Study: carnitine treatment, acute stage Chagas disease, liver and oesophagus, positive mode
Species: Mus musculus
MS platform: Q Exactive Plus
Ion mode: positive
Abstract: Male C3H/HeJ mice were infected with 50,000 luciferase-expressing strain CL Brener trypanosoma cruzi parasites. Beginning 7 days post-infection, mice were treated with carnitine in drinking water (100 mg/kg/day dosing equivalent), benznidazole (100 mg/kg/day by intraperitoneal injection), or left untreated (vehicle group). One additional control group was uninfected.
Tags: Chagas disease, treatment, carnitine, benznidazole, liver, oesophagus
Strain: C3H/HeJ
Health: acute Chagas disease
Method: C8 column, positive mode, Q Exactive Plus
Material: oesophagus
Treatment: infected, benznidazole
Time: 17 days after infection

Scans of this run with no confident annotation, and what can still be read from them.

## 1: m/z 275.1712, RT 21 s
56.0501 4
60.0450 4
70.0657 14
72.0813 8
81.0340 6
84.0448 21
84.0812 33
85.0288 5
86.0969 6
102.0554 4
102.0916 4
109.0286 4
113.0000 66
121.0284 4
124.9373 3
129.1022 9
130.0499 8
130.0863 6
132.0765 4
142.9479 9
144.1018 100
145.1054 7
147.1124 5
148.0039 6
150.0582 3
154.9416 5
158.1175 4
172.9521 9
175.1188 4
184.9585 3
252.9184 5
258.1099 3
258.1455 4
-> Main product ions: 144.1018 C7H14NO2+, 129.1022 C6H13N2O+, 84.0812 C5H10N+, 84.0448 C4H6NO+, 72.0813 C4H10N+, 70.0657 C4H8N+. Ion formula probably C11H23N4O4+. Estimated probability 0.53.

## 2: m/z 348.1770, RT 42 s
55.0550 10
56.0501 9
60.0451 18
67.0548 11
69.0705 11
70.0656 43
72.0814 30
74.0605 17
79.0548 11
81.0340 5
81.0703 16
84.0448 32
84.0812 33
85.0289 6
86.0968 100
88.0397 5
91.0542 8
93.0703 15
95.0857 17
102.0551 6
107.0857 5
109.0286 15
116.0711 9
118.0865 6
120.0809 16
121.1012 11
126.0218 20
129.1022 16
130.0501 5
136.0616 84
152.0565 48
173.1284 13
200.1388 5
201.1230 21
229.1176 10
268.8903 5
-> Ion C14H26N3O7+, likely [M+H]+ of C14H25N3O7; structure open. Estimated probability 0.80.
Structure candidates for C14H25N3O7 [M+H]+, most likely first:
Thr-Asp-Leu, CC(C)CC(NC(=O)C(CC(=O)O)NC(=O)C(N)C(C)O)C(=O)O: 0.08
Thr-Asp-Ile, CCC(C)C(NC(=O)C(CC(=O)O)NC(=O)C(N)C(C)O)C(=O)O: 0.05
Ser-Glu-Leu, CC(C)CC(NC(=O)C(CCC(=O)O)NC(=O)C(N)CO)C(=O)O: 0.05
none of these: 0.82

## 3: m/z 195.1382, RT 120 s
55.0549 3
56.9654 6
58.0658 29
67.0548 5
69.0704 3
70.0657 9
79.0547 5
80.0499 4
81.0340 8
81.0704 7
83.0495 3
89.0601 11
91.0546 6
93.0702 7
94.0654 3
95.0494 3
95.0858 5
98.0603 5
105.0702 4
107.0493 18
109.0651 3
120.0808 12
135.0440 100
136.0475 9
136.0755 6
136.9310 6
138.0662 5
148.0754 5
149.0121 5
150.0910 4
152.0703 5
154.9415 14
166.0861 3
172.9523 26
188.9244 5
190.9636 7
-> Fragments with one fitting formula: 120.0808 C8H10N+, 107.0493 C7H7O+, 93.0702 C7H9+, 91.0546 C7H7+, 89.0601 C4H9O2+, 81.0704 C6H9+, 81.0340 C5H5O+, 58.0658 C3H8N+.

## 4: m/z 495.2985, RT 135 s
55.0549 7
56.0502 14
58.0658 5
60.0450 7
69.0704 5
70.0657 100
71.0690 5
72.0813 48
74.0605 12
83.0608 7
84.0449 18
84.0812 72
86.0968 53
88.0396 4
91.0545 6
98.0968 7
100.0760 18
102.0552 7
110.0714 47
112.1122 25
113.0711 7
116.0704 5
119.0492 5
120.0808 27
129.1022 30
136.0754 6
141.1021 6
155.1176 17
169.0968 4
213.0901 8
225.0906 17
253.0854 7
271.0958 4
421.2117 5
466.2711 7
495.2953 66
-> Assigned ions: 86.0968 C5H12N+, 84.0812 C5H10N+, 70.0657 C4H8N+. Ion C28H39N4O4+, likely [M+H]+ of C28H38N4O4; structure open. Estimated probability 0.78.
Structure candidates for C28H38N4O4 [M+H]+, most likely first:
O=C1CC2NCCCNCCCCN(CCCN1)C(=O)CCc1ccc(O)c(c1)Oc1ccc2cc1 (in silico): 0.17
none of these: 0.83

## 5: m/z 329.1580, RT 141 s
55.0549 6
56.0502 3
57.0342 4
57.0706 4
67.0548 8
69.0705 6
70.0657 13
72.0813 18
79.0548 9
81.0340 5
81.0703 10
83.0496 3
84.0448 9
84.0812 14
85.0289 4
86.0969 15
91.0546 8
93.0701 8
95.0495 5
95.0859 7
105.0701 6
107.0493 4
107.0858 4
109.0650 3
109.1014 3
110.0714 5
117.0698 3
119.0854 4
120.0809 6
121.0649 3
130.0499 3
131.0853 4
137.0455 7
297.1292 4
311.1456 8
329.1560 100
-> Fragments with one fitting formula: 86.0969 C5H12N+, 84.0812 C5H10N+, 84.0448 C4H6NO+, 81.0703 C6H9+, 79.0548 C6H7+, 72.0813 C4H10N+, 70.0657 C4H8N+, 67.0548 C5H7+. Often a marker: 86.0969 (leucine or isoleucine immonium), 84.0812 (lysine or pipecolate immonium), 84.0448 (glutamate or glutamine fragment); isomers are possible.

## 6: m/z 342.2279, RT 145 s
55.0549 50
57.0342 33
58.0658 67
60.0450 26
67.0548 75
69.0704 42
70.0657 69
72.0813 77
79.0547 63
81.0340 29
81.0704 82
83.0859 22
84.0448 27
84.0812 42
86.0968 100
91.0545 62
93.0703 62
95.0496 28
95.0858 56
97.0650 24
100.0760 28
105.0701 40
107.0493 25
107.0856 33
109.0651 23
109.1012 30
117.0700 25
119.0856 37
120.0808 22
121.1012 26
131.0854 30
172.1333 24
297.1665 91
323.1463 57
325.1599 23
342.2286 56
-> Ion formula probably C18H32NO5+. This ion alone may not settle the call. Estimated probability 0.73.

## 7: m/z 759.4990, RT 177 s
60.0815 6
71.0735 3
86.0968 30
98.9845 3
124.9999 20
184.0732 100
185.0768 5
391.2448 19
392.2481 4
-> Fragments with one fitting formula: 86.0968 C5H12N+, 60.0815 C3H10N+.

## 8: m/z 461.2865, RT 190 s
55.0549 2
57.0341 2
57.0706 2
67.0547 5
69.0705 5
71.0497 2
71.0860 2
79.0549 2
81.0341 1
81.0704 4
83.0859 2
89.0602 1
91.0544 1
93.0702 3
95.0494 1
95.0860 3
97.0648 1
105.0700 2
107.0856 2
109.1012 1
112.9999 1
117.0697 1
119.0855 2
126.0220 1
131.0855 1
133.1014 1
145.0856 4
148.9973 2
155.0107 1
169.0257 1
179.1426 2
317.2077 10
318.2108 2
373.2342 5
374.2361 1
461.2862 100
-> Ion formula probably C25H42NaO6+. Estimated probability 0.59.
